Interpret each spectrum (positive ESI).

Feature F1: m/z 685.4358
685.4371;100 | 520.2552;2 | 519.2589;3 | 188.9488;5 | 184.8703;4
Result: Ion formula probably C42H63NaO4P+. This ion alone may not settle the call. Retention time: 384 s.

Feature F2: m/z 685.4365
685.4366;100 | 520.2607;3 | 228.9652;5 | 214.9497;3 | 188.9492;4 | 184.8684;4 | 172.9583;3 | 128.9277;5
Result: Ion formula C42H63NaO4P+; adduct and structure open. This ion alone may not settle the call. Retention time: 386 s.

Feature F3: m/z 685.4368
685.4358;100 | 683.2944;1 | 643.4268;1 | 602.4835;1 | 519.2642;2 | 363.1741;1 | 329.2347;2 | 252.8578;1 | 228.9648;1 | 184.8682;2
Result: Ion formula probably C42H63NaO4P+. This ion alone may not settle the call. Retention time: 393 s.

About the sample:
Source: Paenibacillus
Acquired on: impact HD
Medium: Nutrient Broth
Time: 48 h
Material: bacterial culture extract
Treatment: coffee extract
Study: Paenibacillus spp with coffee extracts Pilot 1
Keywords: Paenibacillus, Coffee
Repository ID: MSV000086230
